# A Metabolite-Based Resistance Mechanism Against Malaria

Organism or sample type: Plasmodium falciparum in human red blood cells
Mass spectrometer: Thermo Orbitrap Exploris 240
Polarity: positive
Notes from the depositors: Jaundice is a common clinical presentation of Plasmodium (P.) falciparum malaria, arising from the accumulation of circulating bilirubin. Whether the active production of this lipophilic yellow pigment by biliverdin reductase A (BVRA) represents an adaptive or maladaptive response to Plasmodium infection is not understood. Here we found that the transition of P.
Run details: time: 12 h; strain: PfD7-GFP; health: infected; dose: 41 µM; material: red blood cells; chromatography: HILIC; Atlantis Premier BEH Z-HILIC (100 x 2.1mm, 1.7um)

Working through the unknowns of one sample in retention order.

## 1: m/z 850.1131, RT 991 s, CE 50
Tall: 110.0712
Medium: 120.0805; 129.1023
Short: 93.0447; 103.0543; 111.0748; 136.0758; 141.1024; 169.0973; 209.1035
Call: Low-mass fragments fit 169.0973 C8H13N2O2+, 141.1024 C7H13N2O+, 136.0758 C8H10NO+, 129.1023 C6H13N2O+, 120.0805 C8H10N+, 110.0712 C5H8N3+, 103.0543 C8H7+, 93.0447 C5H5N2+. Often a marker: 120.0805 (phenylalanine immonium), 110.0712 (histidine immonium); isomers are possible. The spectrum may be mixed.

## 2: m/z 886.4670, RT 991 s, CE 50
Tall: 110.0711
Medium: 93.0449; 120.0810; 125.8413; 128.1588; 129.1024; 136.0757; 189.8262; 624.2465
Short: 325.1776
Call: Low-mass fragments fit 136.0757 C8H10NO+, 129.1024 C6H13N2O+, 120.0810 C8H10N+, 110.0711 C5H8N3+, 93.0449 C5H5N2+. Often a marker: 120.0810 (phenylalanine immonium), 110.0711 (histidine immonium); isomers are possible. The spectrum may be mixed.

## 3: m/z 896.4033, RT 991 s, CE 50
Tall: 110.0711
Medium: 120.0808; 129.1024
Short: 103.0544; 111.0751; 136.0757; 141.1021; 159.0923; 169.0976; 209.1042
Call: Low-mass fragments fit 141.1021 C7H13N2O+, 136.0757 C8H10NO+, 129.1024 C6H13N2O+, 120.0808 C8H10N+, 110.0711 C5H8N3+, 103.0544 C8H7+. Often a marker: 120.0808 (phenylalanine immonium), 110.0711 (histidine immonium); isomers are possible. The spectrum may be mixed.

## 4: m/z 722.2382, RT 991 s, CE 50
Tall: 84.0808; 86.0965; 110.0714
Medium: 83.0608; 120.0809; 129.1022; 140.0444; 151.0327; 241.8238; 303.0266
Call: Low-mass fragments fit 129.1022 C6H13N2O+, 120.0809 C8H10N+, 110.0714 C5H8N3+, 86.0965 C5H12N+, 84.0808 C5H10N+. Often a marker: 120.0809 (phenylalanine immonium), 110.0714 (histidine immonium), 86.0965 (leucine or isoleucine immonium); isomers are possible.

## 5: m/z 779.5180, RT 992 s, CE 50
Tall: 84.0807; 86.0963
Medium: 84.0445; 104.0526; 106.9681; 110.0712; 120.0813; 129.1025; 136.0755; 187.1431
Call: Low-mass fragments fit 136.0755 C8H10NO+, 129.1025 C6H13N2O+, 110.0712 C5H8N3+, 86.0963 C5H12N+, 84.0807 C5H10N+, 84.0445 C4H6NO+. Often a marker: 136.0755 (tyrosine immonium), 110.0712 (histidine immonium), 86.0963 (leucine or isoleucine immonium); isomers are possible. The spectrum may be mixed.

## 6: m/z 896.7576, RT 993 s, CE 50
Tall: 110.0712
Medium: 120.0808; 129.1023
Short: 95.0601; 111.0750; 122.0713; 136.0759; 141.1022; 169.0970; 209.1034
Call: Low-mass fragments fit 169.0970 C8H13N2O2+, 141.1022 C7H13N2O+, 136.0759 C8H10NO+, 129.1023 C6H13N2O+, 122.0713 C6H8N3+, 120.0808 C8H10N+, 110.0712 C5H8N3+, 95.0601 C5H7N2+. Often a marker: 120.0808 (phenylalanine immonium), 110.0712 (histidine immonium); isomers are possible. The spectrum may be mixed.

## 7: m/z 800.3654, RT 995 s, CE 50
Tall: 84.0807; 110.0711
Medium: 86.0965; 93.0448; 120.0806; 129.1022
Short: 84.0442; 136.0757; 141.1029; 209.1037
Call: Low-mass fragments fit 136.0757 C8H10NO+, 129.1022 C6H13N2O+, 120.0806 C8H10N+, 110.0711 C5H8N3+, 93.0448 C5H5N2+, 86.0965 C5H12N+, 84.0807 C5H10N+, 84.0442 C4H6NO+. Often a marker: 120.0806 (phenylalanine immonium), 110.0711 (histidine immonium), 86.0965 (leucine or isoleucine immonium); isomers are possible. The spectrum may be mixed.

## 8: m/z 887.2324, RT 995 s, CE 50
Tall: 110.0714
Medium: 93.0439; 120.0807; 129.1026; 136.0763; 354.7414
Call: Low-mass fragments fit 129.1026 C6H13N2O+, 120.0807 C8H10N+, 110.0714 C5H8N3+. Often a marker: 120.0807 (phenylalanine immonium), 110.0714 (histidine immonium); isomers are possible. The spectrum may be mixed.

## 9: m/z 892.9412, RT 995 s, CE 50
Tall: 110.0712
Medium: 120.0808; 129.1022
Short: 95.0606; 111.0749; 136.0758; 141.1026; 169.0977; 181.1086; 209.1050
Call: Low-mass fragments fit 141.1026 C7H13N2O+, 136.0758 C8H10NO+, 129.1022 C6H13N2O+, 120.0808 C8H10N+, 110.0712 C5H8N3+, 95.0606 C5H7N2+. Often a marker: 120.0808 (phenylalanine immonium), 110.0712 (histidine immonium); isomers are possible. The spectrum may be mixed.

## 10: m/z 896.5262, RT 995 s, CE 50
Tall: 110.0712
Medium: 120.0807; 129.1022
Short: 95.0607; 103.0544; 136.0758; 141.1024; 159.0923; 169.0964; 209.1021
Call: Low-mass fragments fit 141.1024 C7H13N2O+, 136.0758 C8H10NO+, 129.1022 C6H13N2O+, 120.0807 C8H10N+, 110.0712 C5H8N3+, 103.0544 C8H7+, 95.0607 C5H7N2+. Often a marker: 120.0807 (phenylalanine immonium), 110.0712 (histidine immonium); isomers are possible. The spectrum may be mixed.

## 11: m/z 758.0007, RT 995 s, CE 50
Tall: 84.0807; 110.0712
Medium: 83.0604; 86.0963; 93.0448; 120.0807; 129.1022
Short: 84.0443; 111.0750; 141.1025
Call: Low-mass fragments fit 141.1025 C7H13N2O+, 129.1022 C6H13N2O+, 120.0807 C8H10N+, 110.0712 C5H8N3+, 93.0448 C5H5N2+, 86.0963 C5H12N+, 84.0807 C5H10N+, 84.0443 C4H6NO+, 83.0604 C4H7N2+. Often a marker: 120.0807 (phenylalanine immonium), 110.0712 (histidine immonium), 86.0963 (leucine or isoleucine immonium); isomers are possible. The spectrum may be mixed.

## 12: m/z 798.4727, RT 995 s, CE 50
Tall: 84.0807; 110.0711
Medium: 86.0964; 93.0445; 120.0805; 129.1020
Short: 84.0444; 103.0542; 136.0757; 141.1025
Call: Low-mass fragments fit 141.1025 C7H13N2O+, 136.0757 C8H10NO+, 129.1020 C6H13N2O+, 120.0805 C8H10N+, 110.0711 C5H8N3+, 103.0542 C8H7+, 93.0445 C5H5N2+, 86.0964 C5H12N+, 84.0807 C5H10N+, 84.0444 C4H6NO+. Often a marker: 120.0805 (phenylalanine immonium), 110.0711 (histidine immonium), 86.0964 (leucine or isoleucine immonium); isomers are possible. The spectrum may be mixed.

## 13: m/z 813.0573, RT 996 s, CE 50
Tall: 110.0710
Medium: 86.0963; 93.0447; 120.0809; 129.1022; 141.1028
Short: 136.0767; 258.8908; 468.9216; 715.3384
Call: Low-mass fragments fit 129.1022 C6H13N2O+, 120.0809 C8H10N+, 110.0710 C5H8N3+, 93.0447 C5H5N2+, 86.0963 C5H12N+. Often a marker: 120.0809 (phenylalanine immonium), 110.0710 (histidine immonium), 86.0963 (leucine or isoleucine immonium); isomers are possible. The spectrum may be mixed.

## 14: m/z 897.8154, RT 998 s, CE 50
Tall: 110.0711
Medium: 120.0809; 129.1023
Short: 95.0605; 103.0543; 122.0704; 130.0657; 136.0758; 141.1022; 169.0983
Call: Low-mass fragments fit 141.1022 C7H13N2O+, 136.0758 C8H10NO+, 129.1023 C6H13N2O+, 120.0809 C8H10N+, 110.0711 C5H8N3+, 95.0605 C5H7N2+. Often a marker: 120.0809 (phenylalanine immonium), 110.0711 (histidine immonium); isomers are possible. The spectrum may be mixed.

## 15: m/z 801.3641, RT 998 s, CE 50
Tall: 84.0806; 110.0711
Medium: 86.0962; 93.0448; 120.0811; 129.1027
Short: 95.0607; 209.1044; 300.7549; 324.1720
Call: Low-mass fragments fit 120.0811 C8H10N+, 110.0711 C5H8N3+, 95.0607 C5H7N2+, 93.0448 C5H5N2+, 86.0962 C5H12N+, 84.0806 C5H10N+. Often a marker: 120.0811 (phenylalanine immonium), 110.0711 (histidine immonium), 86.0962 (leucine or isoleucine immonium); isomers are possible. The spectrum may be mixed.

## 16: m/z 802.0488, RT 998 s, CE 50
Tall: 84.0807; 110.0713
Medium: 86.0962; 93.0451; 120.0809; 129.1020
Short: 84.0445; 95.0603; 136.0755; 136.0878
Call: Low-mass fragments fit 136.0755 C8H10NO+, 129.1020 C6H13N2O+, 120.0809 C8H10N+, 110.0713 C5H8N3+, 95.0603 C5H7N2+, 93.0451 C5H5N2+, 86.0962 C5H12N+, 84.0807 C5H10N+, 84.0445 C4H6NO+. Often a marker: 120.0809 (phenylalanine immonium), 110.0713 (histidine immonium), 86.0962 (leucine or isoleucine immonium); isomers are possible.

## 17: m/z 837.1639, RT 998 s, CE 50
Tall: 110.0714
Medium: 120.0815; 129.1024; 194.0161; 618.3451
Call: Low-mass fragments fit 129.1024 C6H13N2O+, 110.0714 C5H8N3+. Often a marker: 110.0714 (histidine immonium); isomers are possible. The spectrum may be mixed.

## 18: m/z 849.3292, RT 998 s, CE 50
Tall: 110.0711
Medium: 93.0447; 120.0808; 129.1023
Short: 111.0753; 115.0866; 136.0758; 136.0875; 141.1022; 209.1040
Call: Low-mass fragments fit 141.1022 C7H13N2O+, 136.0758 C8H10NO+, 129.1023 C6H13N2O+, 120.0808 C8H10N+, 115.0866 C5H11N2O+, 110.0711 C5H8N3+, 93.0447 C5H5N2+. Often a marker: 120.0808 (phenylalanine immonium), 110.0711 (histidine immonium); isomers are possible. The spectrum may be mixed.

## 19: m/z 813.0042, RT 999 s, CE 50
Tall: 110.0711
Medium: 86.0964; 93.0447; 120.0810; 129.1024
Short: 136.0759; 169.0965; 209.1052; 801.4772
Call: Low-mass fragments fit 136.0759 C8H10NO+, 129.1024 C6H13N2O+, 120.0810 C8H10N+, 110.0711 C5H8N3+, 93.0447 C5H5N2+, 86.0964 C5H12N+. Often a marker: 120.0810 (phenylalanine immonium), 110.0711 (histidine immonium), 86.0964 (leucine or isoleucine immonium); isomers are possible.

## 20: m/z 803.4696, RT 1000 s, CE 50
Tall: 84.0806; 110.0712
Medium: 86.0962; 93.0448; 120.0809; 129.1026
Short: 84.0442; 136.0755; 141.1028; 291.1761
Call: Low-mass fragments fit 136.0755 C8H10NO+, 129.1026 C6H13N2O+, 120.0809 C8H10N+, 110.0712 C5H8N3+, 93.0448 C5H5N2+, 86.0962 C5H12N+, 84.0806 C5H10N+, 84.0442 C4H6NO+. Often a marker: 120.0809 (phenylalanine immonium), 110.0712 (histidine immonium), 86.0962 (leucine or isoleucine immonium); isomers are possible.

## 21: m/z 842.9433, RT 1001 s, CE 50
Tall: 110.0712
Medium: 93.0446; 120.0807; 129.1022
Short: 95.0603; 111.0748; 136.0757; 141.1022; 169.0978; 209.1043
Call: Low-mass fragments fit 141.1022 C7H13N2O+, 136.0757 C8H10NO+, 129.1022 C6H13N2O+, 120.0807 C8H10N+, 110.0712 C5H8N3+, 95.0603 C5H7N2+, 93.0446 C5H5N2+. Often a marker: 120.0807 (phenylalanine immonium), 110.0712 (histidine immonium); isomers are possible. The spectrum may be mixed.

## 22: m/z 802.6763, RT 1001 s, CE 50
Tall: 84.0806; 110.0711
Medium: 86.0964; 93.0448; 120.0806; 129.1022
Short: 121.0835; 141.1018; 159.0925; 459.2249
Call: Low-mass fragments fit 141.1018 C7H13N2O+, 129.1022 C6H13N2O+, 120.0806 C8H10N+, 110.0711 C5H8N3+, 93.0448 C5H5N2+, 86.0964 C5H12N+, 84.0806 C5H10N+. Often a marker: 120.0806 (phenylalanine immonium), 110.0711 (histidine immonium), 86.0964 (leucine or isoleucine immonium); isomers are possible. The spectrum may be mixed.

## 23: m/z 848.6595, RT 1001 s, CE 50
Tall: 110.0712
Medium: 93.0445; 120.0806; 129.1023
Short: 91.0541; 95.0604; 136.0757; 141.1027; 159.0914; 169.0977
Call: Low-mass fragments fit 159.0914 C10H11N2+, 136.0757 C8H10NO+, 129.1023 C6H13N2O+, 120.0806 C8H10N+, 110.0712 C5H8N3+, 95.0604 C5H7N2+, 93.0445 C5H5N2+. Often a marker: 120.0806 (phenylalanine immonium), 110.0712 (histidine immonium); isomers are possible. The spectrum may be mixed.

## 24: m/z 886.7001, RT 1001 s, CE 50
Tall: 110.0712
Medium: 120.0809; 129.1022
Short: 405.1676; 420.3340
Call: Low-mass fragments fit 129.1022 C6H13N2O+, 120.0809 C8H10N+, 110.0712 C5H8N3+. Often a marker: 120.0809 (phenylalanine immonium), 110.0712 (histidine immonium); isomers are possible.

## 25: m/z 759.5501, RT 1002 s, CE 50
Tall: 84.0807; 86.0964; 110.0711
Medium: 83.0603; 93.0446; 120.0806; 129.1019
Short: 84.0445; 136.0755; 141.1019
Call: Low-mass fragments fit 141.1019 C7H13N2O+, 136.0755 C8H10NO+, 129.1019 C6H13N2O+, 120.0806 C8H10N+, 110.0711 C5H8N3+, 93.0446 C5H5N2+, 86.0964 C5H12N+, 84.0807 C5H10N+, 84.0445 C4H6NO+, 83.0603 C4H7N2+. Often a marker: 120.0806 (phenylalanine immonium), 110.0711 (histidine immonium), 86.0964 (leucine or isoleucine immonium); isomers are possible. The spectrum may be mixed.

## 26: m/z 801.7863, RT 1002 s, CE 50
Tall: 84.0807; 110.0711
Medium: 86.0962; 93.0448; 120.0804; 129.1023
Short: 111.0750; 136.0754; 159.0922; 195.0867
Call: Low-mass fragments fit 136.0754 C8H10NO+, 129.1023 C6H13N2O+, 120.0804 C8H10N+, 110.0711 C5H8N3+, 93.0448 C5H5N2+, 86.0962 C5H12N+, 84.0807 C5H10N+. Often a marker: 120.0804 (phenylalanine immonium), 110.0711 (histidine immonium), 86.0962 (leucine or isoleucine immonium); isomers are possible.

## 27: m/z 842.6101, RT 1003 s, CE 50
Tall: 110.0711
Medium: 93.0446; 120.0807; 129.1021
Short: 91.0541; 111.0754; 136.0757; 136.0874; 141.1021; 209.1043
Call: Low-mass fragments fit 141.1021 C7H13N2O+, 136.0757 C8H10NO+, 129.1021 C6H13N2O+, 120.0807 C8H10N+, 110.0711 C5H8N3+, 93.0446 C5H5N2+. Often a marker: 120.0807 (phenylalanine immonium), 110.0711 (histidine immonium); isomers are possible. The spectrum may be mixed.

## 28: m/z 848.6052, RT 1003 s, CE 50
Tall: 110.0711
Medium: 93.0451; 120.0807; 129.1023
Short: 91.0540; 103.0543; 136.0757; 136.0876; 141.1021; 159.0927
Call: Low-mass fragments fit 141.1021 C7H13N2O+, 136.0757 C8H10NO+, 129.1023 C6H13N2O+, 120.0807 C8H10N+, 110.0711 C5H8N3+, 103.0543 C8H7+, 93.0451 C5H5N2+. Often a marker: 120.0807 (phenylalanine immonium), 110.0711 (histidine immonium); isomers are possible.

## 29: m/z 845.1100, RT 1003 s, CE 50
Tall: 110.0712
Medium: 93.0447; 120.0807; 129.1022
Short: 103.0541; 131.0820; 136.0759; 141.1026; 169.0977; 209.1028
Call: Low-mass fragments fit 141.1026 C7H13N2O+, 136.0759 C8H10NO+, 129.1022 C6H13N2O+, 120.0807 C8H10N+, 110.0712 C5H8N3+, 103.0541 C8H7+, 93.0447 C5H5N2+. Often a marker: 120.0807 (phenylalanine immonium), 110.0712 (histidine immonium); isomers are possible. The spectrum may be mixed.

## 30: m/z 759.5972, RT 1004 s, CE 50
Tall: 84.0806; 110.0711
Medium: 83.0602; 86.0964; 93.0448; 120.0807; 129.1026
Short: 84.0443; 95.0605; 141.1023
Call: Low-mass fragments fit 141.1023 C7H13N2O+, 129.1026 C6H13N2O+, 120.0807 C8H10N+, 110.0711 C5H8N3+, 95.0605 C5H7N2+, 93.0448 C5H5N2+, 86.0964 C5H12N+, 84.0806 C5H10N+, 84.0443 C4H6NO+, 83.0602 C4H7N2+. Often a marker: 120.0807 (phenylalanine immonium), 110.0711 (histidine immonium), 86.0964 (leucine or isoleucine immonium); isomers are possible. The spectrum may be mixed.

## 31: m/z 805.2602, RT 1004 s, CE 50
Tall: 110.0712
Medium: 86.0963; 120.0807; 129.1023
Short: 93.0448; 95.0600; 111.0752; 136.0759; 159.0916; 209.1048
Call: Low-mass fragments fit 159.0916 C10H11N2+, 136.0759 C8H10NO+, 129.1023 C6H13N2O+, 120.0807 C8H10N+, 110.0712 C5H8N3+, 95.0600 C5H7N2+, 93.0448 C5H5N2+, 86.0963 C5H12N+. Often a marker: 120.0807 (phenylalanine immonium), 110.0712 (histidine immonium), 86.0963 (leucine or isoleucine immonium); isomers are possible. The spectrum may be mixed.

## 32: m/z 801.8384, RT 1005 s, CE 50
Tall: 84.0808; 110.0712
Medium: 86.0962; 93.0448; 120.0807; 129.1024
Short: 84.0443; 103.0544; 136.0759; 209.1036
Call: Low-mass fragments fit 136.0759 C8H10NO+, 129.1024 C6H13N2O+, 120.0807 C8H10N+, 110.0712 C5H8N3+, 103.0544 C8H7+, 93.0448 C5H5N2+, 86.0962 C5H12N+, 84.0808 C5H10N+, 84.0443 C4H6NO+. Often a marker: 120.0807 (phenylalanine immonium), 110.0712 (histidine immonium), 86.0962 (leucine or isoleucine immonium); isomers are possible. The spectrum may be mixed.

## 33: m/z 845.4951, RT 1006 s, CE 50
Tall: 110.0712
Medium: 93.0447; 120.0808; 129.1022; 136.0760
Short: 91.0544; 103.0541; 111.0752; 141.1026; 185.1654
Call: Low-mass fragments fit 141.1026 C7H13N2O+, 136.0760 C8H10NO+, 129.1022 C6H13N2O+, 120.0808 C8H10N+, 110.0712 C5H8N3+, 103.0541 C8H7+, 93.0447 C5H5N2+. Often a marker: 120.0808 (phenylalanine immonium), 110.0712 (histidine immonium); isomers are possible. The spectrum may be mixed.

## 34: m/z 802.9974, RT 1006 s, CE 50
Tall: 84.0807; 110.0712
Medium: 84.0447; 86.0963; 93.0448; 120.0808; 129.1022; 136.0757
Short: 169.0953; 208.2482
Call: Low-mass fragments fit 136.0757 C8H10NO+, 129.1022 C6H13N2O+, 120.0808 C8H10N+, 110.0712 C5H8N3+, 93.0448 C5H5N2+, 86.0963 C5H12N+, 84.0807 C5H10N+, 84.0447 C4H6NO+. Often a marker: 120.0808 (phenylalanine immonium), 110.0712 (histidine immonium), 86.0963 (leucine or isoleucine immonium); isomers are possible.
